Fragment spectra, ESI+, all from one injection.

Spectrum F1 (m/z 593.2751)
[55.0544,16] <C4H7+> | [63.0295,16] | [72.0808,23] <C4H10N+> | [73.0284,15] <C3H5O2+> | [80.9480,17] | [86.0963,88] <C5H12N+> | [116.0704,30] <C5H10NO2+> | [182.7800,15] | [216.2631,16] | [310.3102,19] | [448.2825,22] | [460.2247,83] | [461.2346,31] | [511.0156,17] | [533.2538,271] <C33H33N4O3+ (C2H4O2 lost)> | [593.2748,1000] <C35H37N4O5+ (precursor)>
Result: Best ion formula, uncertain: C35H37N4O5+. This scan alone may not settle the call. Estimated probability 0.69. tR 333 s.

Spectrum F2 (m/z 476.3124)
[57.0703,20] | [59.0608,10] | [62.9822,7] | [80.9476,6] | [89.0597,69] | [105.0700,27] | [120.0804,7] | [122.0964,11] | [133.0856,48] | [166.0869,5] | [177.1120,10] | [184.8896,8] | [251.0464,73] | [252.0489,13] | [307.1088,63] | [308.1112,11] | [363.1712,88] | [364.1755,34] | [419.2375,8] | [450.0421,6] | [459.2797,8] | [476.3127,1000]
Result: Ion formula C29H43NNaO3+; adduct and structure open. Another ion of the same compound would help confirm this. tR 337 s.

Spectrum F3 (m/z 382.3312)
[67.0546,31] | [69.0702,50] <C5H9+> | [81.0700,45] <C6H9+> | [86.0965,1000] <C5H12N+> | [95.0855,49] <C7H11+> | [105.0698,178] <C8H9+> | [122.0964,113] <C8H12N+> | [132.1019,669] <C6H14NO2+>
Result: Tentatively the lipid FA 17:1 amide of leucine (C23H43NO3, [M+H]+). Estimated probability 0.51. tR 328 s.

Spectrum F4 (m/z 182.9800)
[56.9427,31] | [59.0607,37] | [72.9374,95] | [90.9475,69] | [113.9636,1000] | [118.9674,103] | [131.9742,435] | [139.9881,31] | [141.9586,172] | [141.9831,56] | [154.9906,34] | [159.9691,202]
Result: Reads as inorganic or metal-containing ion. Estimated probability 0.80. tR 334 s.

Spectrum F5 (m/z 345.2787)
[67.0546,414] <C5H7+> | [69.0702,293] <C5H9+> | [81.0700,302] <C6H9+> | [83.0855,174] <C6H11+> | [89.0597,477] | [91.0543,546] <C7H7+> | [93.0699,234] <C7H9+> | [95.0856,415] <C7H11+> | [105.0699,730] <C8H9+> | [107.0854,187] <C8H11+> | [117.0698,261] <C9H9+> | [119.0855,495] <C9H11+> | [131.0856,404] <C10H11+> | [133.0859,327] | [133.1011,363] <C10H13+> | [145.1014,299] <C11H13+> | [159.1162,179] <C12H15+> | [161.1333,175] <C12H17+> | [175.1481,199] <C13H19+> | [215.1793,188] <C16H23+> | [313.2520,190] <C22H33O+ (CH4O lost)> | [345.2781,1000] <C23H37O2+ (precursor)>
Result: Tentatively the lipid FA 22:4;O methyl ester (C23H38O3, [M+H-H2O]+). Estimated probability 0.57. tR 324 s.

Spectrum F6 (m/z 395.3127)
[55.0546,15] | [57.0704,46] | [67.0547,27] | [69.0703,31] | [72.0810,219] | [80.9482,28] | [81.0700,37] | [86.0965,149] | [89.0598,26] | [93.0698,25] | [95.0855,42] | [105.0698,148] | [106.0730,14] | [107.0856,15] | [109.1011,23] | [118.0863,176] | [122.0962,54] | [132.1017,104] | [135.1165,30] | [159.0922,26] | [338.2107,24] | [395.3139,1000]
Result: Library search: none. No formula scored well. By mass alone: 159.0922 C10H11N2+, 135.1165 C10H15+, 132.1017 C6H14NO2+, 122.0962 C8H12N+, 118.0863 C5H12NO2+, 109.1011 C8H13+, 107.0856 C8H11+, 105.0698 C8H9+, 95.0855 C7H11+, 93.0698 C7H9+, 89.0598 C4H9O2+, 86.0965 C5H12N+, 81.0700 C6H9+, 72.0810 C4H10N+, 69.0703 C5H9+, 67.0547 C5H7+, 57.0704 C4H9+, 55.0546 C4H7+. Commonly read as 86.0965 (leucine or isoleucine immonium), though other structures fit. tR 326 s.

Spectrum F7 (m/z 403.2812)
[72.0809,50] | [80.9479,40] | [105.0334,39] | [132.1017,38] | [147.0914,49] | [148.0756,409] | [165.1022,146] | [171.1377,31] | [281.2940,85] | [282.2780,36] | [371.2557,658] <C22H36NaO3+ (CH4O lost)> | [372.2594,67] | [385.2711,1000] <C23H38NaO3+ (H2O lost)> | [386.2735,81] | [403.2807,835] <C23H40NaO4+ (precursor)>
Result: C23H40NaO4+; most likely C23H40O4 as [M+Na]+. No structure assigned. Another ion of the same compound would help confirm this. Estimated probability 0.71. tR 326 s.

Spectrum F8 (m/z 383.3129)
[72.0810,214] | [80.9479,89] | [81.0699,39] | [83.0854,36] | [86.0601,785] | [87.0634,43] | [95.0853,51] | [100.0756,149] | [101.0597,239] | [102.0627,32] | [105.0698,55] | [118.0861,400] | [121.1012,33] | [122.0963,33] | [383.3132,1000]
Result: Best ion formula, uncertain: C21H44NaO4+. Another ion of the same compound would help confirm this. Some main peaks are unassigned, so the spectrum may be mixed. tR 335 s.

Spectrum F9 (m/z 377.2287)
[57.0703,1000] <C4H9+> | [69.0703,70] <C5H9+> | [73.0286,35] | [80.9479,35] | [83.0856,84] <C6H11+> | [85.0649,31] | [97.1012,75] <C7H13+> | [100.0756,117] | [104.9678,62] | [125.0960,62] <C8H13O+> | [156.1383,761] | [203.1269,47] <C10H19O4+> | [219.1377,96] <C14H19O2+> | [261.1843,142] <C17H25O2+> | [345.2429,66] | [359.1912,56]
Result: Best ion formula, uncertain: C20H34NaO5+. Another ion of the same compound would help confirm this. Estimated probability 0.56. tR 333 s.

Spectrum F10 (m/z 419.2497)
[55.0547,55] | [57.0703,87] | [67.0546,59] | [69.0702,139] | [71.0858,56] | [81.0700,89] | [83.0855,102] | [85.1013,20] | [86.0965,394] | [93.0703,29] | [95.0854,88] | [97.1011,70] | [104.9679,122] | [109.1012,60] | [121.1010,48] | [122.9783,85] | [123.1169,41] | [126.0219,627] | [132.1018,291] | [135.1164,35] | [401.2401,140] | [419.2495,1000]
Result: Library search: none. No formula scored well. Precursor loses H2O to 401.2401. By mass alone: 135.1164 C10H15+, 132.1018 C6H14NO2+, 123.1169 C9H15+, 121.1010 C9H13+, 109.1012 C8H13+, 97.1011 C7H13+, 95.0854 C7H11+, 86.0965 C5H12N+, 83.0855 C6H11+, 81.0700 C6H9+, 71.0858 C5H11+, 69.0702 C5H9+, 67.0546 C5H7+, 57.0703 C4H9+, 55.0547 C4H7+. Commonly read as 86.0965 (leucine or isoleucine immonium), though other structures fit. tR 328 s.

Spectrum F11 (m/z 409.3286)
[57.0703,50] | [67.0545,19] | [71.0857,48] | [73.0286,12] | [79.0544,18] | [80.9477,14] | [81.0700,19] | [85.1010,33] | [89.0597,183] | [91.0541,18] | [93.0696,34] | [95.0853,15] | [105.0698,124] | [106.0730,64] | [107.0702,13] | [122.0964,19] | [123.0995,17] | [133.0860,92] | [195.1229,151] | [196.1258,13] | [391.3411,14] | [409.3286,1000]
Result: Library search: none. No formula scored well. By mass alone: 133.0860 C6H13O3+, 122.0964 C8H12N+, 107.0702 C4H11O3+, 105.0698 C8H9+, 95.0853 C7H11+, 93.0696 C7H9+, 91.0541 C7H7+, 89.0597 C4H9O2+, 85.1010 C6H13+, 81.0700 C6H9+, 79.0544 C6H7+, 73.0286 C3H5O2+, 71.0857 C5H11+, 67.0545 C5H7+, 57.0703 C4H9+. Commonly read as 133.0860 (polyethylene glycol unit), 89.0597 (polyethylene glycol unit), though other structures fit. tR 326 s.

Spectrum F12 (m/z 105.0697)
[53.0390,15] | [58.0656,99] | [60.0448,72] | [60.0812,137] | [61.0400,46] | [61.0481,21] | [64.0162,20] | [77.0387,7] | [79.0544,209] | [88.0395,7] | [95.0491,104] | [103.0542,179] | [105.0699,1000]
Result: Ion formula C8H9+; adduct and structure open. May be an in-source fragment. tR 332 s.

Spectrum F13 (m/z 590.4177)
[57.0342,102] <C3H5O+> | [57.0706,107] <C4H9+> | [67.0545,212] <C5H7+> | [69.0705,94] <C5H9+> | [81.0700,260] <C6H9+> | [83.0855,156] <C6H11+> | [91.0545,106] <C7H7+> | [93.0703,99] <C7H9+> | [95.0853,251] <C7H11+> | [97.1015,135] <C7H13+> | [107.0859,75] <C8H11+> | [109.1009,171] <C8H13+> | [119.0859,111] <C9H11+> | [121.1015,115] <C9H13+> | [129.0545,493] <C6H9O3+> | [133.1011,153] <C10H13+> | [135.1171,76] <C10H15+> | [357.3511,302] <C26H45+> | [375.3636,88] <C26H47O+> | [414.2935,199] | [449.3983,1000] <C29H53O3+> | [450.4043,98]
Result: Best ion formula, uncertain: C31H61NO7P+. Likely class: Glycerophospholipids. Estimated probability 0.90. tR 334 s.

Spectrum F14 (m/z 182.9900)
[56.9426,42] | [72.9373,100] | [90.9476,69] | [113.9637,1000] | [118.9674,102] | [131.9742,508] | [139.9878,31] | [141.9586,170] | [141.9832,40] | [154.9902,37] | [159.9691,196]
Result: Reads as inorganic or metal-containing ion. Estimated probability 0.80. tR 323 s.

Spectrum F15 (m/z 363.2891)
[69.0701,39] | [71.0858,58] <C5H11+> | [81.0699,70] <C6H9+> | [95.0854,61] <C7H11+> | [99.0804,40] | [107.0854,38] | [109.0647,53] <C7H9O+> | [109.1011,32] | [119.0855,32] | [121.1011,34] | [123.0803,180] <C8H11O+> | [147.1168,32] | [179.1429,1000] <C12H19O+> | [180.1464,48] | [193.1586,36] | [307.2258,51] <C19H31O3+ (C4H8 lost)> | [331.2627,81] <C22H35O2+ (CH4O lost)> | [363.2893,990] <C23H39O3+ (precursor)>
Result: [M+H]+ of C23H38O3; a weak lead is methyl 11-(3,4-dimethyl-5-pentylfuran-2-yl)undec-10-enoate, CCCCCc1oc(C=CCCCCCCCCC(=O)OC)c(C)c1C or something close to it. Likely class: Fatty Acyls. Estimated probability 0.52. tR 327 s.
Candidates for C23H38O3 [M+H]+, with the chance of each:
  methyl 11-(3,4-dimethyl-5-pentylfuran-2-yl)undec-10-enoate, CCCCCc1oc(C=CCCCCCCCCC(=O)OC)c(C)c1C (0.35)
  something else (0.65)

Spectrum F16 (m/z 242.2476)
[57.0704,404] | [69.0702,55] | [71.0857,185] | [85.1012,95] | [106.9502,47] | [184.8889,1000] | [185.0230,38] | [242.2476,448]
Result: Best ion formula, uncertain: C15H32NO+. tR 339 s.

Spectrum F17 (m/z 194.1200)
[58.0656,156] <C3H8N+> | [87.0441,16] | [89.0597,108] | [107.0491,30] <C7H7O+ (C4H9NO lost)> | [133.0859,22] | [135.0440,528] <C8H7O2+ (C3H9N lost)> | [135.0913,17] | [136.0477,18] | [194.1172,1000] <C11H16NO2+ (precursor)>
Result: C11H16NO2+; most likely C11H15NO2 as [M+H]+. No structure assigned. Estimated probability 0.89. tR 324 s.

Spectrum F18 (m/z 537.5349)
[120.0807,81] <C8H10N+> | [281.2946,315] <C18H37N2+> | [282.2785,1000] <C18H36NO+> | [283.2825,53] | [299.3050,237] <C18H39N2O+> | [537.5347,55] <C34H69N2O2+ (precursor)>
Result: [M+H]+ of C34H68N2O2; a weak lead is N-[2-(hexadecanoylamino)ethyl]hexadecanamide, CCCCCCCCCCCCCCCC(=O)NCCNC(=O)CCCCCCCCCCCCCCC or something close to it. Likely class: Fatty Acyls. Estimated probability 0.68. tR 323 s.
Candidates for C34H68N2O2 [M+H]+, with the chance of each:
  N-[2-(hexadecanoylamino)ethyl]hexadecanamide, CCCCCCCCCCCCCCCC(=O)NCCNC(=O)CCCCCCCCCCCCCCC (0.68)
  something else (0.32)

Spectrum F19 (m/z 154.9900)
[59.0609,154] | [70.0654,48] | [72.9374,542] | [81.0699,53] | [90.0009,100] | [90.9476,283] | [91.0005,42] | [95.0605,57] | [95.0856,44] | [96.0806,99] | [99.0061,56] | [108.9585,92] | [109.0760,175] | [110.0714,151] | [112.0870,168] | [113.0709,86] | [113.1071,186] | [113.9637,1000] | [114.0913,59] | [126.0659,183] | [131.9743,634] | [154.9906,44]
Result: Likely iron adduct ion: FeC4H7N2O+. Estimated probability 0.94. tR 329 s.

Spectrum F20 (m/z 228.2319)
[55.0547,89] <C4H7+> | [57.0703,77] <C4H9+> | [67.0545,20] <C5H7+> | [69.0702,122] <C5H9+> | [70.0654,138] <C4H8N+> | [71.0858,35] <C5H11+> | [83.0856,111] <C6H11+> | [84.0809,128] <C5H10N+> | [90.9766,21] | [95.0854,33] <C7H11+> | [97.1010,54] <C7H13+> | [116.0703,20] | [116.9516,46] | [117.9595,18] | [118.9670,35] | [119.9751,156] | [134.9622,45] | [145.9541,14] | [163.9650,175] | [164.9839,17] | [210.2217,42] <C14H28N+ (H2O lost)> | [228.2321,1000] <C14H30NO+ (precursor)>
Result: C14H30NO+; most likely C14H29NO as [M+H]+. No structure assigned. Estimated probability 0.88. tR 323 s.

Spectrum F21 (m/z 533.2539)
[59.0608,228] <C2H7N2+> | [73.0285,44] <C3H5O2+> | [80.9480,18] | [337.2518,20] | [462.2691,71] | [471.2530,21] | [474.2971,19] | [487.2510,20] | [500.2213,94] <C32H28N4O2+•> | [505.2604,21] | [514.2381,25] | [515.2441,596] <C33H31N4O2+ (H2O lost)> | [516.2486,86] | [533.2540,1000] <C33H33N4O3+ (precursor)>
Result: Best ion formula, uncertain: C33H33N4O3+. Estimated probability 0.57. tR 338 s.

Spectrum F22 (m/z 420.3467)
[57.0704,238] <C4H9+> | [69.0702,277] <C5H9+> | [71.0858,137] <C5H11+> | [72.0811,300] <C4H10N+> | [80.9480,239] | [81.0700,260] <C6H9+> | [83.0857,283] <C6H11+> | [85.1012,138] <C6H13+> | [86.0965,730] <C5H12N+> | [90.9766,178] | [95.0854,189] <C7H11+> | [97.1011,199] <C7H13+> | [104.9679,168] | [105.0700,313] <C8H9+> | [109.1013,193] <C8H13+> | [118.0862,134] <C5H12NO2+> | [122.9784,216] | [126.0219,1000] | [132.1019,525] <C6H14NO2+> | [308.1635,173] | [401.2382,211] | [402.2434,169]
Result: Ion formula C26H46NO3+; adduct and structure open. Estimated probability 0.97. tR 331 s.

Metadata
Source given for the study: environmental samples
Instrument: Q Exactive
Preparation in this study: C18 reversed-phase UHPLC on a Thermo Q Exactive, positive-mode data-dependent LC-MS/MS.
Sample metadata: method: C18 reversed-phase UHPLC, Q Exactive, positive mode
Dataset: EMP 500 Metabolomics
Tags: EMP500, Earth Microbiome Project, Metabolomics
